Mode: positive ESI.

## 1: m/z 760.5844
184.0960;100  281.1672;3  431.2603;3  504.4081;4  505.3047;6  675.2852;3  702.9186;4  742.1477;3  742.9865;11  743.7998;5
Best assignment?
C42H83NO8P+; most likely C42H82NO8P as [M+H]+. No structure assigned. Class: Glycerophospholipids. This scan alone may not settle the call. Estimated probability 0.93. Retention 88.3 min.

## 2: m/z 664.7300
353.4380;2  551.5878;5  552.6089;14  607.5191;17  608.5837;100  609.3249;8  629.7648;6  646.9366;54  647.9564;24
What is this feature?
Reads as inorganic or metal-containing ion. Estimated probability 0.80. Retention 89.0 min.

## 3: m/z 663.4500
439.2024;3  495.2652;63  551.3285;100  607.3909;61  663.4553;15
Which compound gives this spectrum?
[M+H]+ of C42H63O4P, probably Tris(2,4-di-tert-butylphenyl)phosphate, CC(C)(C)c1ccc(OP(=O)(Oc2ccc(C(C)(C)C)cc2C(C)(C)C)Oc2ccc(C(C)(C)C)cc2C(C)(C)C)c(C(C)(C)C)c1. Estimated probability 0.80. Retention 89.0 min.
Candidates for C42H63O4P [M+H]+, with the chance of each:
- Tris(2,4-di-tert-butylphenyl)phosphate, CC(C)(C)c1ccc(OP(=O)(Oc2ccc(C(C)(C)C)cc2C(C)(C)C)Oc2ccc(C(C)(C)C)cc2C(C)(C)C)c(C(C)(C)C)c1, p=0.80
- tris(3,5-ditert-butylphenyl) phosphate, CC(C)(C)c1cc(OP(=O)(Oc2cc(C(C)(C)C)cc(C(C)(C)C)c2)Oc2cc(C(C)(C)C)cc(C(C)(C)C)c2)cc(C(C)(C)C)c1, p=0.04
- none of these, p=0.16

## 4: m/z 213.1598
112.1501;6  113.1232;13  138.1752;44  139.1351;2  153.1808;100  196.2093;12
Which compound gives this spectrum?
Ion formula C11H21N2O2+; adduct and structure open. This scan alone may not settle the call. Much of the strong signal is not assigned to this ion. Retention 88.9 min.

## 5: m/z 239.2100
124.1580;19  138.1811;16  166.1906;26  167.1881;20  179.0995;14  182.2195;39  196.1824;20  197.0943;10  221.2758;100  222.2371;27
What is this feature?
Best ion formula, uncertain: C14H27N2O+. This scan alone may not settle the call. Much of the strong signal is not assigned to this ion. Retention 88.6 min.

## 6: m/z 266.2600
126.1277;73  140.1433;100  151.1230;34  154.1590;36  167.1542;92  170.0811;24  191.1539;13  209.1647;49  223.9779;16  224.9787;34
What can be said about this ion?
Low-mass fragments fit 167.1542 C10H19N2+, 140.1433 C9H18N+, 126.1277 C8H16N+. Retention 88.5 min.

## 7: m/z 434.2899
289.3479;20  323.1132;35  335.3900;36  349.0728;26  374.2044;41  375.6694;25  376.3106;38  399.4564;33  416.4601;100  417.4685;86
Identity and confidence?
Best ion formula, uncertain: C25H40NO5+. Much of the strong signal is not assigned to this ion. Retention 88.9 min.

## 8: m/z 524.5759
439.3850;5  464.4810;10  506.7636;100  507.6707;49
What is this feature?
Best ion formula, uncertain: C35H74NO+. Retention 89.1 min.

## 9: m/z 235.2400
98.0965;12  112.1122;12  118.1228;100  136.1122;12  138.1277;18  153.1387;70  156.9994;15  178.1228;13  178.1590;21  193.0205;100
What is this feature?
The ion at 118.1228 would be the monomer if this is a proton-bound dimer. Low-mass fragments fit 118.1228 C6H16NO+. Retention 88.8 min.

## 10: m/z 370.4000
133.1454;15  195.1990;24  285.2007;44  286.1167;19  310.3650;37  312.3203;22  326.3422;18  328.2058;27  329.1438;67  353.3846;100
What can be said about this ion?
Low-mass fragments fit 133.1454 C5H17N4+. Retention 89.0 min.

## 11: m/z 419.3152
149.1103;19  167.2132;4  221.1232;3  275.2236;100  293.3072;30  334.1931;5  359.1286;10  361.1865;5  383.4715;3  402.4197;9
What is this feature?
Best ion formula, uncertain: C26H43O4+. This scan alone may not settle the call. Retention 88.4 min.

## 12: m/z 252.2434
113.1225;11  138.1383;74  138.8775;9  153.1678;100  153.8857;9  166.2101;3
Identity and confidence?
Ion formula C15H30N3+; adduct and structure open. This scan alone may not settle the call. Much of the strong signal is not assigned to this ion. Retention 88.9 min.

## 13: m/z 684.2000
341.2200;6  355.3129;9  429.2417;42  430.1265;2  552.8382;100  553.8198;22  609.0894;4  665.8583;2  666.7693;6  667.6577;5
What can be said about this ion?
Reads as siloxane background ion. This scan alone may not settle the call. Estimated probability 0.93. Retention 88.9 min.

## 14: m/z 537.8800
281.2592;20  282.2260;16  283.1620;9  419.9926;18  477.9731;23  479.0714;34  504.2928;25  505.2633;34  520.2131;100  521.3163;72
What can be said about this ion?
Reads as inorganic or metal-containing ion. This scan alone may not settle the call. Estimated probability 0.78. Retention 88.8 min.

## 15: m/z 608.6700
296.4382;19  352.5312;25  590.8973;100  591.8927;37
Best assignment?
Best ion formula, uncertain: C41H86NO+. This scan alone may not settle the call. Retention 89.0 min.

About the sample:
Source: Homo sapiens
Mass spectrometer: LTQ Orbitrap Velos
Treatment: mock infection
Method: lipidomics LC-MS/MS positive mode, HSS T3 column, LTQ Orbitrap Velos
Time: 36 h
Material: primary human airway epithelial cells
Project: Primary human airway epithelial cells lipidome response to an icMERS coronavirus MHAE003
